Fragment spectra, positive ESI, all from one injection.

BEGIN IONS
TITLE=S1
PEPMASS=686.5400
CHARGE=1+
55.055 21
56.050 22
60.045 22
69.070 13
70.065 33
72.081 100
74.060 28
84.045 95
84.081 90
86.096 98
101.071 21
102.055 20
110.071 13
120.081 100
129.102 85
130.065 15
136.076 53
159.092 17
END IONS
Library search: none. Formula: undetermined. Fragments with one fitting formula: 159.092 C10H11N2+, 136.076 C8H10NO+, 130.065 C9H8N+, 129.102 C6H13N2O+, 120.081 C8H10N+, 110.071 C5H8N3+, 102.055 C4H8NO2+, 101.071 C4H9N2O+, 86.096 C5H12N+, 84.081 C5H10N+, 84.045 C4H6NO+, 74.060 C3H8NO+, 72.081 C4H10N+, 70.065 C4H8N+, 69.070 C5H9+, 60.045 C2H6NO+, 56.050 C3H6N+, 55.055 C4H7+. Often a marker: 159.092 (tryptophan immonium), 136.076 (tyrosine immonium), 130.065 (indole methylene); isomers are possible. Elutes at 235 s.

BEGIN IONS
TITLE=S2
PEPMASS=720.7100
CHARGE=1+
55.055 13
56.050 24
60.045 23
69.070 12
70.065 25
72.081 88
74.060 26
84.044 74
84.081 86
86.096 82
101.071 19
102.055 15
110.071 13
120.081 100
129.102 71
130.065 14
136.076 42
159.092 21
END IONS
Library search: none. Formula: undetermined. Fragments with one fitting formula: 159.092 C10H11N2+, 136.076 C8H10NO+, 130.065 C9H8N+, 129.102 C6H13N2O+, 120.081 C8H10N+, 110.071 C5H8N3+, 102.055 C4H8NO2+, 101.071 C4H9N2O+, 86.096 C5H12N+, 84.081 C5H10N+, 84.044 C4H6NO+, 74.060 C3H8NO+, 72.081 C4H10N+, 70.065 C4H8N+, 69.070 C5H9+, 60.045 C2H6NO+, 56.050 C3H6N+, 55.055 C4H7+. Often a marker: 159.092 (tryptophan immonium), 136.076 (tyrosine immonium), 120.081 (phenylalanine immonium); isomers are possible. Elutes at 235 s.

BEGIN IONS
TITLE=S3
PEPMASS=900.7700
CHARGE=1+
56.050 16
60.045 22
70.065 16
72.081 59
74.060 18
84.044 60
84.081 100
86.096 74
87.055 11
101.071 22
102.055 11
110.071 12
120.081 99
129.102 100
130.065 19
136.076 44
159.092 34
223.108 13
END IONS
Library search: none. Formula: undetermined. Fragments with one fitting formula: 159.092 C10H11N2+, 136.076 C8H10NO+, 130.065 C9H8N+, 129.102 C6H13N2O+, 120.081 C8H10N+, 110.071 C5H8N3+, 102.055 C4H8NO2+, 101.071 C4H9N2O+, 87.055 C3H7N2O+, 86.096 C5H12N+, 84.081 C5H10N+, 84.044 C4H6NO+, 74.060 C3H8NO+, 72.081 C4H10N+, 70.065 C4H8N+, 60.045 C2H6NO+, 56.050 C3H6N+. Often a marker: 159.092 (tryptophan immonium), 136.076 (tyrosine immonium), 130.065 (indole methylene); isomers are possible. Elutes at 236 s.

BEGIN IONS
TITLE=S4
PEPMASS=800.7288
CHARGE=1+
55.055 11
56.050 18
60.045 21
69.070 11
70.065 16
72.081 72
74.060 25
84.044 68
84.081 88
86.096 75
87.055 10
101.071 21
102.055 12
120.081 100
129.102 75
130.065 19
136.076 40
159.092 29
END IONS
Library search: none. Formula: undetermined. Fragments with one fitting formula: 159.092 C10H11N2+, 136.076 C8H10NO+, 130.065 C9H8N+, 129.102 C6H13N2O+, 120.081 C8H10N+, 102.055 C4H8NO2+, 101.071 C4H9N2O+, 87.055 C3H7N2O+, 86.096 C5H12N+, 84.081 C5H10N+, 84.044 C4H6NO+, 74.060 C3H8NO+, 72.081 C4H10N+, 70.065 C4H8N+, 69.070 C5H9+, 60.045 C2H6NO+, 56.050 C3H6N+, 55.055 C4H7+. Often a marker: 159.092 (tryptophan immonium), 136.076 (tyrosine immonium), 130.065 (indole methylene); isomers are possible. Elutes at 236 s.

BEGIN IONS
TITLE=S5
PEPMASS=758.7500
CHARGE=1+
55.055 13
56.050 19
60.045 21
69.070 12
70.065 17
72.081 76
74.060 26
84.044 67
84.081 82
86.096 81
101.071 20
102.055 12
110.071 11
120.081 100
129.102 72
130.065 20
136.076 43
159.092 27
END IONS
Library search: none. Candidate ion formulas, none certain: C49H96N3O2+, score 0.08. Fragments with one fitting formula: 159.092 C10H11N2+, 136.076 C8H10NO+, 130.065 C9H8N+, 129.102 C6H13N2O+, 120.081 C8H10N+, 110.071 C5H8N3+, 102.055 C4H8NO2+, 101.071 C4H9N2O+, 86.096 C5H12N+, 84.081 C5H10N+, 84.044 C4H6NO+, 74.060 C3H8NO+, 72.081 C4H10N+, 70.065 C4H8N+, 69.070 C5H9+, 60.045 C2H6NO+, 56.050 C3H6N+, 55.055 C4H7+. Often a marker: 159.092 (tryptophan immonium), 136.076 (tyrosine immonium), 130.065 (indole methylene); isomers are possible. Elutes at 237 s.

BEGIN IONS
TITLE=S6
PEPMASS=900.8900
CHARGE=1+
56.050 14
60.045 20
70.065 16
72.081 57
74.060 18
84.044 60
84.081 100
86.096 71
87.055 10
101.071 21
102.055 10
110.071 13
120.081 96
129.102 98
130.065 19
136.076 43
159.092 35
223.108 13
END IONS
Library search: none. Formula: undetermined. Fragments with one fitting formula: 159.092 C10H11N2+, 136.076 C8H10NO+, 130.065 C9H8N+, 129.102 C6H13N2O+, 120.081 C8H10N+, 110.071 C5H8N3+, 102.055 C4H8NO2+, 101.071 C4H9N2O+, 87.055 C3H7N2O+, 86.096 C5H12N+, 84.081 C5H10N+, 84.044 C4H6NO+, 74.060 C3H8NO+, 72.081 C4H10N+, 70.065 C4H8N+, 60.045 C2H6NO+, 56.050 C3H6N+. Often a marker: 159.092 (tryptophan immonium), 136.076 (tyrosine immonium), 130.065 (indole methylene); isomers are possible. Elutes at 238 s.

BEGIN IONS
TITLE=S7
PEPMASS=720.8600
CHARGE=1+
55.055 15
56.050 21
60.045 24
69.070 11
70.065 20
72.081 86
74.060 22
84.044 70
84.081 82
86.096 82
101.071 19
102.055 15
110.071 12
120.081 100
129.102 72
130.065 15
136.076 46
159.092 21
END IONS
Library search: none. Formula: undetermined. Fragments with one fitting formula: 159.092 C10H11N2+, 136.076 C8H10NO+, 130.065 C9H8N+, 129.102 C6H13N2O+, 120.081 C8H10N+, 110.071 C5H8N3+, 102.055 C4H8NO2+, 101.071 C4H9N2O+, 86.096 C5H12N+, 84.081 C5H10N+, 84.044 C4H6NO+, 74.060 C3H8NO+, 72.081 C4H10N+, 70.065 C4H8N+, 69.070 C5H9+, 60.045 C2H6NO+, 56.050 C3H6N+, 55.055 C4H7+. Often a marker: 159.092 (tryptophan immonium), 136.076 (tyrosine immonium), 130.065 (indole methylene); isomers are possible. Elutes at 239 s.

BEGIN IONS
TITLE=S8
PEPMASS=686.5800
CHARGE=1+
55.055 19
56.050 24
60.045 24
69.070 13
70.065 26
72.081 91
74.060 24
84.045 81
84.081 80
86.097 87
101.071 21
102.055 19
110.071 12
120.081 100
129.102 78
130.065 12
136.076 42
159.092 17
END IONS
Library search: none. Formula: undetermined. Fragments with one fitting formula: 159.092 C10H11N2+, 136.076 C8H10NO+, 130.065 C9H8N+, 129.102 C6H13N2O+, 120.081 C8H10N+, 110.071 C5H8N3+, 102.055 C4H8NO2+, 101.071 C4H9N2O+, 86.097 C5H12N+, 84.081 C5H10N+, 84.045 C4H6NO+, 74.060 C3H8NO+, 72.081 C4H10N+, 70.065 C4H8N+, 69.070 C5H9+, 60.045 C2H6NO+, 56.050 C3H6N+, 55.055 C4H7+. Often a marker: 159.092 (tryptophan immonium), 136.076 (tyrosine immonium), 120.081 (phenylalanine immonium); isomers are possible. Elutes at 241 s.

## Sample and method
Species: Mus musculus
Acquired on: Q Exactive
Study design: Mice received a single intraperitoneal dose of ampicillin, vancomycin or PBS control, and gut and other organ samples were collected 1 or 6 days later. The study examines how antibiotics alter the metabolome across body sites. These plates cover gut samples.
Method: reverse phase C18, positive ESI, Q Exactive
Extract: methanol-water (1:1)
Data set: ABX 3D Mouse Plates 1-16
Accession: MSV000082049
